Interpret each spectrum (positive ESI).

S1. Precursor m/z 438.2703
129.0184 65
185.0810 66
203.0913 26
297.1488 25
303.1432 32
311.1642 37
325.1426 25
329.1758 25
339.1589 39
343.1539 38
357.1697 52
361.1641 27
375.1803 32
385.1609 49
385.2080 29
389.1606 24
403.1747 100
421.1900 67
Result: Fragments with one fitting formula: 129.0184 C5H5O4+. No formula scored well. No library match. Retention 391 s.

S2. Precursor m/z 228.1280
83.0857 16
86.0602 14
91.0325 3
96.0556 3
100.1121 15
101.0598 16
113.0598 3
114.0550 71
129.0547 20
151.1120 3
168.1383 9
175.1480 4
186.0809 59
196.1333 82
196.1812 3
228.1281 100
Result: Fragments with one fitting formula: 168.1383 C10H18NO+, 100.1121 C6H14N+, 83.0857 C6H11+. No formula scored well. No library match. Retention 381 s.

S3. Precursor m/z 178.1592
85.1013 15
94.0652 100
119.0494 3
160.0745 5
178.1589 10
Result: Fragments with one fitting formula: 94.0652 C6H8N+, 85.1013 C6H13+. No formula scored well. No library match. Retention 384 s.

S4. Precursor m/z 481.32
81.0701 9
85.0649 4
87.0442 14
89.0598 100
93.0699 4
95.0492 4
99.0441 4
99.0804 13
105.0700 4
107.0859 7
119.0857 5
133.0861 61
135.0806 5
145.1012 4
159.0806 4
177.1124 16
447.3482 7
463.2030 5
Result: Fragments with one fitting formula: 133.0861 C6H13O3+, 107.0859 C8H11+, 99.0804 C6H11O+, 89.0598 C4H9O2+, 87.0442 C4H7O2+, 81.0701 C6H9+. Commonly read as 133.0861 (polyethylene glycol unit), 89.0598 (polyethylene glycol unit), though other structures fit. No formula scored well. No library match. Retention 369 s.

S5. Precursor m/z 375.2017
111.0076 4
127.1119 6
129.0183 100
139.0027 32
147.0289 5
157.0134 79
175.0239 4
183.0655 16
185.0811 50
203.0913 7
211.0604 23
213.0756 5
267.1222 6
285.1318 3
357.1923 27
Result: Fragments with one fitting formula: 157.0134 C6H5O5+, 129.0183 C5H5O4+, 127.1119 C8H15O+. No formula scored well. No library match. Retention 390 s.

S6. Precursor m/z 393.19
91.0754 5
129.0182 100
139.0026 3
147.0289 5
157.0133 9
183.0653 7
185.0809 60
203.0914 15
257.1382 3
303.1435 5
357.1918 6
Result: Fragments with one fitting formula: 157.0133 C6H5O5+, 147.0289 C5H7O5+, 129.0182 C5H5O4+, 91.0754 C4H11O2+. No formula scored well. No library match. Retention 390 s.

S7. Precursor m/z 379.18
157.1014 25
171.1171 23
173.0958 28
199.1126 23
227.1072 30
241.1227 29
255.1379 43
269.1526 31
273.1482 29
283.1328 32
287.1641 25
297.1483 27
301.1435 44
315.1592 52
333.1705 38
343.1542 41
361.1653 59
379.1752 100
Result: Reads as calcium adduct ion (CaC16H34NO4Cl+). Retention 372 s.

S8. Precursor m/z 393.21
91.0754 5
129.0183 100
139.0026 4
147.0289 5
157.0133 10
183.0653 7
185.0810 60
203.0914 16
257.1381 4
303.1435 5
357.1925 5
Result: Fragments with one fitting formula: 157.0133 C6H5O5+, 129.0183 C5H5O4+, 91.0754 C4H11O2+. No formula scored well. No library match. Retention 390 s.

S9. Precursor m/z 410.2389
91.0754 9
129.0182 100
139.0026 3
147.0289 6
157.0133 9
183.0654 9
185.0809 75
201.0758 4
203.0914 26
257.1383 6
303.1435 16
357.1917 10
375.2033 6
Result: Fragments with one fitting formula: 157.0133 C6H5O5+, 147.0289 C5H7O5+, 129.0182 C5H5O4+, 91.0754 C4H11O2+. No formula scored well. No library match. Retention 390 s.

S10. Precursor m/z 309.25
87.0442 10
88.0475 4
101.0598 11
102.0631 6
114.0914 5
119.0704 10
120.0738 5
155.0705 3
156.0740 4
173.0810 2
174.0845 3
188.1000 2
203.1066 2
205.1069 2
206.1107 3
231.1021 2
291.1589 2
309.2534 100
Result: Fragments with one fitting formula: 114.0914 C6H12NO+, 101.0598 C5H9O2+, 87.0442 C4H7O2+. No formula scored well. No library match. Retention 372 s.

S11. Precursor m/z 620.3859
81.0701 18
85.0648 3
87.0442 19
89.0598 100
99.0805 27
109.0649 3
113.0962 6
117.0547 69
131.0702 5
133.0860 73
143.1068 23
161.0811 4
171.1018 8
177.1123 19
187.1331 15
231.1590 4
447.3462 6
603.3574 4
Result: Fragments with one fitting formula: 171.1018 C9H15O3+, 143.1068 C8H15O2+, 133.0860 C6H13O3+, 131.0702 C6H11O3+, 117.0547 C5H9O3+, 113.0962 C7H13O+, 99.0805 C6H11O+, 89.0598 C4H9O2+, 87.0442 C4H7O2+, 81.0701 C6H9+. Commonly read as 133.0860 (polyethylene glycol unit), 89.0598 (polyethylene glycol unit), though other structures fit. No formula scored well. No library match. Retention 374 s.

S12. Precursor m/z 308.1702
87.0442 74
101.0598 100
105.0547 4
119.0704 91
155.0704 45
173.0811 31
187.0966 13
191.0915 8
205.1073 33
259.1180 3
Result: Fragments with one fitting formula: 173.0811 C8H13O4+, 119.0704 C5H11O3+, 101.0598 C5H9O2+, 87.0442 C4H7O2+. No formula scored well. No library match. Retention 373 s.

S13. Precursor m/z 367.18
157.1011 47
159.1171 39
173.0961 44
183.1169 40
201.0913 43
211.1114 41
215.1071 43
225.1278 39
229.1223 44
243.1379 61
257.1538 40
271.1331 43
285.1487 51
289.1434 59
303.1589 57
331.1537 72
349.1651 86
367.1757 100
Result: Reads as calcium adduct ion (CaC18H31O5+). Retention 370 s.

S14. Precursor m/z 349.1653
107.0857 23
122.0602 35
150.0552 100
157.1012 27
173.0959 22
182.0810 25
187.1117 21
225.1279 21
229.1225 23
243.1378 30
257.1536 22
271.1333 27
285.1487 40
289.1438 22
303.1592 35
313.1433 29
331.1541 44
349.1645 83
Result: Fragments with one fitting formula: 157.1012 C12H13+, 122.0602 C7H8NO+, 107.0857 C8H11+. No formula scored well. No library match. Retention 370 s.

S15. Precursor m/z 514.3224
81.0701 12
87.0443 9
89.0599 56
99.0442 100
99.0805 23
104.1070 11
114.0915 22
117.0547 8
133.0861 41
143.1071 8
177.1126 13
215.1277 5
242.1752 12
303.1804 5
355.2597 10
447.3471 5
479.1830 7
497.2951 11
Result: Fragments with one fitting formula: 143.1071 C8H15O2+, 133.0861 C6H13O3+, 117.0547 C5H9O3+, 114.0915 C6H12NO+, 104.1070 C5H14NO+, 99.0805 C6H11O+, 99.0442 C5H7O2+, 89.0599 C4H9O2+, 87.0443 C4H7O2+, 81.0701 C6H9+. Commonly read as 133.0861 (polyethylene glycol unit), 89.0599 (polyethylene glycol unit), though other structures fit. No formula scored well. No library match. Retention 389 s.

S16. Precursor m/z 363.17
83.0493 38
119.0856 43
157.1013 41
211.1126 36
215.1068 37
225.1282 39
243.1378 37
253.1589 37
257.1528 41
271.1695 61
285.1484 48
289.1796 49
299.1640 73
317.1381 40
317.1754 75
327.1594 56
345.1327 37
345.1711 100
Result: Reads as calcium adduct ion (CaC15H31O7+). Retention 374 s.

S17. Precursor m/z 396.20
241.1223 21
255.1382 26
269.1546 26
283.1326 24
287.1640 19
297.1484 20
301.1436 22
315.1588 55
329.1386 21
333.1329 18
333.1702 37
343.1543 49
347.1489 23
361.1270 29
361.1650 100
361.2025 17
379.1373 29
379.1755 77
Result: No formula scored well. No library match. Retention 378 s.

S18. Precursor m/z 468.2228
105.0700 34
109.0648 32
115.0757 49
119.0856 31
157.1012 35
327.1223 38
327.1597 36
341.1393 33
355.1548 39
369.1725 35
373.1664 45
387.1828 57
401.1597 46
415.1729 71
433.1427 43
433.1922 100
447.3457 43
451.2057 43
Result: Fragments with one fitting formula: 157.1012 C12H13+, 119.0856 C9H11+, 115.0757 C6H11O2+, 109.0648 C7H9O+, 105.0700 C8H9+. No formula scored well. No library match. Retention 370 s.

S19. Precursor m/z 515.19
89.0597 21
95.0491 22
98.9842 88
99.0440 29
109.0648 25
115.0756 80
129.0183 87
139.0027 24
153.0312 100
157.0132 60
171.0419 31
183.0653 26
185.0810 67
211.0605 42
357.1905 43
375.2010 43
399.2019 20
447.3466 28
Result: Fragments with one fitting formula: 157.0132 C6H5O5+, 129.0183 C5H5O4+, 115.0756 C6H11O2+, 109.0648 C7H9O+, 99.0440 C5H7O2+, 95.0491 C6H7O+, 89.0597 C4H9O2+. Commonly read as 89.0597 (polyethylene glycol unit), though other structures fit. No formula scored well. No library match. Retention 377 s.

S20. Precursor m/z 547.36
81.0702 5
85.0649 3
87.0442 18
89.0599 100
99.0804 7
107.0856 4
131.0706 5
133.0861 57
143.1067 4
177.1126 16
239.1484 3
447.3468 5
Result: Fragments with one fitting formula: 133.0861 C6H13O3+, 99.0804 C6H11O+, 89.0599 C4H9O2+, 87.0442 C4H7O2+. Commonly read as 133.0861 (polyethylene glycol unit), 89.0599 (polyethylene glycol unit), though other structures fit. No formula scored well. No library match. Retention 384 s.

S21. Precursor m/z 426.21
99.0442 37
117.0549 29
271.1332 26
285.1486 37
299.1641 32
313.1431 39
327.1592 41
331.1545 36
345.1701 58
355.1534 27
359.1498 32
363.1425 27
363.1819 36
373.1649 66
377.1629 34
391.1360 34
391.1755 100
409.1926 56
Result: Fragments with one fitting formula: 117.0549 C5H9O3+, 99.0442 C5H7O2+. No formula scored well. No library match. Retention 373 s.

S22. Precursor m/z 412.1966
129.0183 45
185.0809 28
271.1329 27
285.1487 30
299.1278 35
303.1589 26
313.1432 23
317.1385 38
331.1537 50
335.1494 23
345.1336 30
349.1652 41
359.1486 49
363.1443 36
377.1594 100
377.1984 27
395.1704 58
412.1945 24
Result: Fragments with one fitting formula: 129.0183 C5H5O4+. No formula scored well. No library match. Retention 381 s.

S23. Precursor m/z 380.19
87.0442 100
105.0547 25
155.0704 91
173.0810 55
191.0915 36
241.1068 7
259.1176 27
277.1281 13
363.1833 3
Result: Fragments with one fitting formula: 173.0810 C8H13O4+, 155.0704 C8H11O3+, 105.0547 C4H9O3+, 87.0442 C4H7O2+. No formula scored well. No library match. Retention 371 s.

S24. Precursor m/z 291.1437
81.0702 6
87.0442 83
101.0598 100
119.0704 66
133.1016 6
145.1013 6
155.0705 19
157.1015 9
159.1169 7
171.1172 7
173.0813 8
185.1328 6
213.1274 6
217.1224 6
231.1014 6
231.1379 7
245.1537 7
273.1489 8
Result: Fragments with one fitting formula: 173.0813 C8H13O4+, 155.0705 C8H11O3+, 119.0704 C5H11O3+, 101.0598 C5H9O2+, 87.0442 C4H7O2+, 81.0702 C6H9+. No formula scored well. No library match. Retention 373 s.

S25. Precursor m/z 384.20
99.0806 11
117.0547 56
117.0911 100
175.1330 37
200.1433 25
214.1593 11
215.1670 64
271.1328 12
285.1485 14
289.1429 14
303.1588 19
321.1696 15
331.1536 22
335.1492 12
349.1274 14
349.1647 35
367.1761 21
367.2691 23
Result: Fragments with one fitting formula: 117.0911 C6H13O2+, 117.0547 C5H9O3+, 99.0806 C6H11O+. No formula scored well. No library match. Retention 380 s.

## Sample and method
Source given for the study: environmental samples
Instrument: Q Exactive
Sample: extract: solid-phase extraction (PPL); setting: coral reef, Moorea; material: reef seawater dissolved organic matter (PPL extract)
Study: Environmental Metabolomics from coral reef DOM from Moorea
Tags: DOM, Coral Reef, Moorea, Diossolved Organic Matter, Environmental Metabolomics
